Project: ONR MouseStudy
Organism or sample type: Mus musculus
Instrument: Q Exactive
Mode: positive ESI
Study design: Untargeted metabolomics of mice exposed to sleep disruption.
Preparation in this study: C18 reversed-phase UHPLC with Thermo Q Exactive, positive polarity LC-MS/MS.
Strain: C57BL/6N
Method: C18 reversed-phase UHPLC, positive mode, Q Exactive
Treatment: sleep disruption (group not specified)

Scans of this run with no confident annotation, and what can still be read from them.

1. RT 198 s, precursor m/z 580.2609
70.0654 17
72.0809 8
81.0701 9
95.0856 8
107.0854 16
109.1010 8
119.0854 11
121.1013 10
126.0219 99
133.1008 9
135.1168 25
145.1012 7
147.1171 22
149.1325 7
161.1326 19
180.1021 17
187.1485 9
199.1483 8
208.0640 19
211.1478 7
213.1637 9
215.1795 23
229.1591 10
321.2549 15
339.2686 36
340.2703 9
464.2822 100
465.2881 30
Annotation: Tentatively taurodeoxycholic acid 3-sulfate, CC(CCC(=O)NCCS(=O)(=O)O)C1CCC2C3CCC4CC(OS(=O)(=O)O)CCC4(C)C3CC(O)C12C (C26H45NO9S2, [M+H]+). (p = 0.55).
Fragment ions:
- 70.0654 C4H8N+
- 72.0809 C4H10N+
- 81.0701 C6H9+
- 95.0856 C7H11+
- 107.0854 C8H11+
- 109.1010 C8H13+
- 119.0854 C9H11+
- 121.1013 C9H13+
- 126.0219 C2H8NO3S+
- 133.1008 C10H13+
- 135.1168 C10H15+
- 145.1012 C11H13+
- 147.1171 C11H15+
- 149.1325 C11H17+
- 161.1326 C12H17+
- 180.1021 C10H14NO2+
- 187.1485 C14H19+
- 199.1483 C15H19+
- 208.0640 C7H14NO4S+
- 211.1478 C16H19+
- 213.1637 C16H21+
- 215.1795 C16H23+
- 229.1591 C16H21O+
- 339.2686 C24H35O+
Ranked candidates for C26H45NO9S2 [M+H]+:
- taurodeoxycholic acid 3-sulfate, CC(CCC(=O)NCCS(=O)(=O)O)C1CCC2C3CCC4CC(OS(=O)(=O)O)CCC4(C)C3CC(O)C12C (55%)
- Taurochenodeoxycholic acid 7-sulfate, CC(CCC(=O)NCCS(=O)(=O)O)C1CCC2C3C(OS(=O)(=O)O)CC4CC(O)CCC4(C)C3CCC12C (4%)
- something else (41%)

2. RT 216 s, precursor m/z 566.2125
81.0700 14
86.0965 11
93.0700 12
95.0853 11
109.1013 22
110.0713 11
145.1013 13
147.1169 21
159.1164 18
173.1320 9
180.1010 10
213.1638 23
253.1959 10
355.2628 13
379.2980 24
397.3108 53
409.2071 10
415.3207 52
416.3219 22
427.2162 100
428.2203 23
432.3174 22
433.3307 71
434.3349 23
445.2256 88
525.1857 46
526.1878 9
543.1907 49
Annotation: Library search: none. No confident formula. Small ions: 173.1320 C13H17+, 159.1164 C12H15+, 147.1169 C11H15+, 145.1013 C11H13+, 109.1013 C8H13+, 95.0853 C7H11+, 93.0700 C7H9+, 86.0965 C5H12N+, 81.0700 C6H9+.

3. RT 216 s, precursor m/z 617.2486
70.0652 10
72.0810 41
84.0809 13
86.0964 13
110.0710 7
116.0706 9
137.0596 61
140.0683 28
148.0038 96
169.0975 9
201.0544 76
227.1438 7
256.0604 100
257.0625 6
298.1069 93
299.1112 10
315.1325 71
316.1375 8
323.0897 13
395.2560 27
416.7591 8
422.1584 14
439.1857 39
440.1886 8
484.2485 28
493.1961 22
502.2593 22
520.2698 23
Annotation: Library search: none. No confident formula. Small ions: 116.0706 C5H10NO2+, 86.0964 C5H12N+, 84.0809 C5H10N+, 72.0810 C4H10N+, 70.0652 C4H8N+.

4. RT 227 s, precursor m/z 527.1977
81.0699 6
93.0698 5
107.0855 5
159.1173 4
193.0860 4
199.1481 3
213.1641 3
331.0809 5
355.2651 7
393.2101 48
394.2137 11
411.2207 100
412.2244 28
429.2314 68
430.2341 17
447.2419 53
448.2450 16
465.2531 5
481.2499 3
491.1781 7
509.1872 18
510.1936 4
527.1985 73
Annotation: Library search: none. No confident formula. Mass differences fit H2O to 509.1872, SO3 to 447.2419. Small ions: 93.0698 C7H9+, 81.0699 C6H9+.

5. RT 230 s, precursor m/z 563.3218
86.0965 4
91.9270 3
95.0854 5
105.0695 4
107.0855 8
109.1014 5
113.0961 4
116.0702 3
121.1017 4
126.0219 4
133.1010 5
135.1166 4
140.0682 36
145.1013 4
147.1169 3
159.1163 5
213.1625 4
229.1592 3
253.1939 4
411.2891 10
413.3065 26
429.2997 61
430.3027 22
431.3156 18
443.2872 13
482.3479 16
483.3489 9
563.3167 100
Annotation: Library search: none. No confident formula. Small ions: 159.1163 C12H15+, 147.1169 C11H15+, 145.1013 C11H13+, 135.1166 C10H15+, 133.1010 C10H13+, 121.1017 C9H13+, 116.0702 C5H10NO2+, 109.1014 C8H13+, 107.0855 C8H11+, 105.0695 C8H9+, 95.0854 C7H11+, 86.0965 C5H12N+.

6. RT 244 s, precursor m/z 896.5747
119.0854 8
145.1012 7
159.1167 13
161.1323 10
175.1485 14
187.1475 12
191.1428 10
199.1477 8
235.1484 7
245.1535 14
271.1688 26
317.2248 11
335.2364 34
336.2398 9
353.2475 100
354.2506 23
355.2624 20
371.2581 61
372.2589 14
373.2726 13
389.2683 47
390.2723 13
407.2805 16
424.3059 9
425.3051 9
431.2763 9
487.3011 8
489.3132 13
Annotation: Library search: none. No confident formula. Small ions: 161.1323 C12H17+, 159.1167 C12H15+, 145.1012 C11H13+, 119.0854 C9H11+.

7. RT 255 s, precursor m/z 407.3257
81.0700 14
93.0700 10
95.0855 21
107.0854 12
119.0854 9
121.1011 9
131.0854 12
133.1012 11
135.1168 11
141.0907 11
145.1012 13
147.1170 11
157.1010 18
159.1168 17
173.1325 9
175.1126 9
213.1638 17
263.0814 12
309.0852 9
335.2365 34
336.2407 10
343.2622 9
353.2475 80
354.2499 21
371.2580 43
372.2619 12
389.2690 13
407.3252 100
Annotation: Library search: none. No confident formula. Small ions: 173.1325 C13H17+, 159.1168 C12H15+, 157.1010 C12H13+, 147.1170 C11H15+, 145.1012 C11H13+, 135.1168 C10H15+, 133.1012 C10H13+, 131.0854 C10H11+, 121.1011 C9H13+, 119.0854 C9H11+, 107.0854 C8H11+, 95.0855 C7H11+, 93.0700 C7H9+, 81.0700 C6H9+.

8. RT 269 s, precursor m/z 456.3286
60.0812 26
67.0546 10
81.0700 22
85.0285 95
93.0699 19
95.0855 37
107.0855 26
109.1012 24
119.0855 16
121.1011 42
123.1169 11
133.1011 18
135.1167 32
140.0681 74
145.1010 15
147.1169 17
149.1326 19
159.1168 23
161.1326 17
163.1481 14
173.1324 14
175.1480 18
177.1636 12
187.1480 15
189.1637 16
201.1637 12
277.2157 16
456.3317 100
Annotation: Best ion formula, uncertain: C25H46NO6+. A better scan would help confirm this. (p = 0.59).
Fragment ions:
- 67.0546 C5H7+
- 81.0700 C6H9+
- 85.0285 C4H5O2+
- 93.0699 C7H9+
- 95.0855 C7H11+
- 107.0855 C8H11+
- 109.1012 C8H13+
- 119.0855 C9H11+
- 121.1011 C9H13+
- 123.1169 C9H15+
- 133.1011 C10H13+
- 135.1167 C10H15+
- 145.1010 C11H13+
- 147.1169 C11H15+
- 149.1326 C11H17+
- 159.1168 C12H15+
- 161.1326 C12H17+
- 163.1481 C12H19+
- 173.1324 C13H17+
- 175.1480 C13H19+
- 177.1636 C13H21+
- 187.1480 C14H19+
- 189.1637 C14H21+
- 201.1637 C15H21+
- 277.2157 C18H29O2+
- 456.3317 precursor

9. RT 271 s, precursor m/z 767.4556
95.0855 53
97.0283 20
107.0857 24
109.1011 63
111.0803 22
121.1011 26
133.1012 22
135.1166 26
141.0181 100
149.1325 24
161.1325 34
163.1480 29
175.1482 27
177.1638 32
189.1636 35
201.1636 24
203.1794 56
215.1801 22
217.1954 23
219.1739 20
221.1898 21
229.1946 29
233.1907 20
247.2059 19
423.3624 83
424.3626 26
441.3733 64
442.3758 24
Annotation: Likely Soyasaponin IV, CC1(C)CC(O)C2(C)CCC3(C)C(=CCC4C5(C)CCC(OC6OC(C(=O)O)C(O)C(O)C6OC6OCC(O)C(O)C6O)C(C)(CO)C5CCC43C)C2C1 or a close isomer (C41H66O13, [M+H]+). (p = 0.89).
Fragment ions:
- 95.0855 C7H11+
- 97.0283 C5H5O2+
- 107.0857 C8H11+
- 109.1011 C8H13+
- 111.0803 C7H11O+
- 121.1011 C9H13+
- 133.1012 C10H13+
- 135.1166 C10H15+
- 141.0181 C6H5O4+
- 149.1325 C11H17+
- 161.1325 C12H17+
- 163.1480 C12H19+
- 175.1482 C13H19+
- 177.1638 C13H21+
- 189.1636 C14H21+
- 201.1636 C15H21+
- 203.1794 C15H23+
- 215.1801 C16H23+
- 217.1954 C16H25+
- 219.1739 C15H23O+
- 221.1898 C15H25O+
- 229.1946 C17H25+
- 233.1907 C16H25O+
- 247.2059 C17H27O+
- 423.3624 C30H47O+
- 441.3733 C30H49O2+
Ranked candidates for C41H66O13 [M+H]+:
- Soyasaponin IV, CC1(C)CC(O)C2(C)CCC3(C)C(=CCC4C5(C)CCC(OC6OC(C(=O)O)C(O)C(O)C6OC6OCC(O)C(O)C6O)C(C)(CO)C5CCC43C)C2C1 (18%)
- something else (82%)

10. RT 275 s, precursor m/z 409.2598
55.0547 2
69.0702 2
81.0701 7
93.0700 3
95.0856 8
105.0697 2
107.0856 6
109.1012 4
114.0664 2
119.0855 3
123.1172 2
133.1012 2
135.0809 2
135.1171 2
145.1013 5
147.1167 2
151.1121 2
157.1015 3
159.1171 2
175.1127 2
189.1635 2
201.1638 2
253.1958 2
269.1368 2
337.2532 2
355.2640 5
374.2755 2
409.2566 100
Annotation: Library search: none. Formula candidates: C24H33N4O2+ (96% of fragment height). Small ions: 159.1171 C12H15+, 157.1015 C12H13+, 151.1121 C10H15O+, 147.1167 C11H15+, 145.1013 C11H13+, 135.1171 C10H15+, 135.0809 C9H11O+, 133.1012 C10H13+, 123.1172 C9H15+, 119.0855 C9H11+, 109.1012 C8H13+, 107.0856 C8H11+, 105.0697 C8H9+, 95.0856 C7H11+, 93.0700 C7H9+, 81.0701 C6H9+, 69.0702 C5H9+, 55.0547 C4H7+.

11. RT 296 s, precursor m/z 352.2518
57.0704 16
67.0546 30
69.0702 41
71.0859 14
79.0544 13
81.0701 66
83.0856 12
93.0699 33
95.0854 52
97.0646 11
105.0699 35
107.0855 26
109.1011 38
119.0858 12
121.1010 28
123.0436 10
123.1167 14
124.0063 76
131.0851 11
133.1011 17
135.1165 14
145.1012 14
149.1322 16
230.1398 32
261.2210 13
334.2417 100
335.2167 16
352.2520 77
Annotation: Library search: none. Formula candidates: C17H38NO4S+ (91% of fragment height). Top candidate: [M+H]+ of C17H37NO4S. Assuming C17H38NO4S+: peaks explained: 334.2417 C17H36NO3S+, 149.1322 C11H17+, 145.1012 C11H13+, 135.1165 C10H15+, 133.1011 C10H13+, 131.0851 C10H11+, 124.0063 C2H6NO3S+, 123.1167 C9H15+, 123.0436 C7H7O2+, 121.1010 C9H13+, 119.0858 C9H11+, 109.1011 C8H13+, 107.0855 C8H11+, 105.0699 C8H9+, 97.0646 C6H9O+, 95.0854 C7H11+, 93.0699 C7H9+, 83.0856 C6H11+, 81.0701 C6H9+, 79.0544 C6H7+, 71.0859 C5H11+, 69.0702 C5H9+, 67.0546 C5H7+, 57.0704 C4H9+. Mass differences fit H2O to 334.2417.

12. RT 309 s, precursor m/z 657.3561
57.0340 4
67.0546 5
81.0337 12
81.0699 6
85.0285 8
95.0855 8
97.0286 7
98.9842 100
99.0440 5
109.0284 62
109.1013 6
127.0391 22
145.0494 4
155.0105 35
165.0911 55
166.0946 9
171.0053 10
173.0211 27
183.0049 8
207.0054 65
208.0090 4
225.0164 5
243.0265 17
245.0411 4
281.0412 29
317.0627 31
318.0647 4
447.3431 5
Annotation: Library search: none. No confident formula. Small ions: 109.1013 C8H13+, 95.0855 C7H11+, 85.0285 C4H5O2+, 81.0699 C6H9+.
